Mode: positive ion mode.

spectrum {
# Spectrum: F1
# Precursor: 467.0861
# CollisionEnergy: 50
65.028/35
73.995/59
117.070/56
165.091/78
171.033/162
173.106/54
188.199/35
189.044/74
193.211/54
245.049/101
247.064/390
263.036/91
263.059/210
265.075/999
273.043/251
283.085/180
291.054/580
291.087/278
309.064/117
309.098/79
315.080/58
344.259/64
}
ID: Neutral losses: C6H8O6 to 291.054. Small ions: 117.070 C9H9+.

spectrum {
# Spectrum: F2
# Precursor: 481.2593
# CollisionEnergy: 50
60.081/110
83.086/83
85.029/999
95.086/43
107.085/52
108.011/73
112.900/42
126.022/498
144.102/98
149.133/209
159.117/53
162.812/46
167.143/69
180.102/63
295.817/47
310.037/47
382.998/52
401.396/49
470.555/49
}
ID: Ion C21H41N2O8S+, likely [M+H]+ of C21H40N2O8S; structure open. Likely class: Fatty Acyls. (p = 0.90).
Fragment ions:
  m/z 180.102 C10H14NO2+
  m/z 167.143 C11H19O+
  m/z 159.117 C12H15+
  m/z 149.133 C11H17+
  m/z 144.102 C7H14NO2+
  m/z 126.022 C2H8NO3S+
  m/z 108.011 C2H6NO2S+
  m/z 107.085 C8H11+
  m/z 95.086 C7H11+
  m/z 85.029 C4H5O2+
  m/z 83.086 C6H11+
  m/z 60.081 C3H10N+
Ranked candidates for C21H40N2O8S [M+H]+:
  C[N+](C)(C)CC(CC(=O)[O-])OC(=O)CCCCCCCCCCC(=O)NCCS(=O)(=O)O (in silico) 0.22
  other 0.78

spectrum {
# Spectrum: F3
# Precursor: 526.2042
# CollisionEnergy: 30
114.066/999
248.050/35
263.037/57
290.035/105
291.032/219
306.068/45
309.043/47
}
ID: Small ions: 114.066 C4H8N3O+. Ranked ion formulas (unconfirmed): C27H33ClN5O2S+, score 0.12.

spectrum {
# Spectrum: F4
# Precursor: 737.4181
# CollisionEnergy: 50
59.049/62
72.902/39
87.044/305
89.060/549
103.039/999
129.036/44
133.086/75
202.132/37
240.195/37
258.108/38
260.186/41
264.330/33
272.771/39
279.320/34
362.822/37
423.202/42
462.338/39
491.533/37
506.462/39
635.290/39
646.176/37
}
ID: Small ions: 133.086 C6H13O3+, 103.039 C4H7O3+, 89.060 C4H9O2+, 87.044 C4H7O2+, 59.049 C3H7O+. Commonly read as 89.060 (polyethylene glycol unit), though other structures fit.

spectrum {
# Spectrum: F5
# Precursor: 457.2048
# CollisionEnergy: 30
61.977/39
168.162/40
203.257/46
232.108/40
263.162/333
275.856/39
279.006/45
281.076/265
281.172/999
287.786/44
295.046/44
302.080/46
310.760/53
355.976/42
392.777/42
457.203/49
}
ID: Neutral losses: C6H8O6 to 281.172.

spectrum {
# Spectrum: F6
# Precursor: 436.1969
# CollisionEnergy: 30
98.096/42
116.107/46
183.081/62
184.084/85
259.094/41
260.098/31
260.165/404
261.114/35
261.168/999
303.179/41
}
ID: Best ion formula, uncertain: C22H30NO8+. A better scan would help confirm this.

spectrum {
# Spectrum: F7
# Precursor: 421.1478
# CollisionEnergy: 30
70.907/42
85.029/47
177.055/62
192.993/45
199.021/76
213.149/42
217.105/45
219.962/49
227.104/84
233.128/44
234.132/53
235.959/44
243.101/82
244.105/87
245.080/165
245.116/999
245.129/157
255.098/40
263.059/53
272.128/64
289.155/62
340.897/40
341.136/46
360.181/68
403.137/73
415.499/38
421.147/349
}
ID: Best ion formula, uncertain: C19H26NaO9+. (p = 0.80).
Fragment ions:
  m/z 421.147 precursor
  m/z 403.137 C19H24NaO8+ loss of H2O
  m/z 341.136 C18H22NaO5+ loss of CH4O4
  m/z 245.116 C13H18NaO3+ loss of C6H8O6
  m/z 243.101 C15H15O3+ loss of C4H11NaO6
  m/z 227.104 C13H16NaO2+ loss of C6H10O7
  m/z 217.105 C8H18NaO5+
  m/z 213.149 C12H21O3+
  m/z 199.021 C6H8NaO6+
  m/z 177.055 C10H9O3+
  m/z 85.029 C4H5O2+

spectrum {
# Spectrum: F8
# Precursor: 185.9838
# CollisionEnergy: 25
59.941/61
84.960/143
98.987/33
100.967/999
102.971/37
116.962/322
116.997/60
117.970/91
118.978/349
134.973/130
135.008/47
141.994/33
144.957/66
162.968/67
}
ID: Reads as inorganic or metal-containing ion. (p = 0.80).

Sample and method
Species named by the depositors: Homo sapiens
Title: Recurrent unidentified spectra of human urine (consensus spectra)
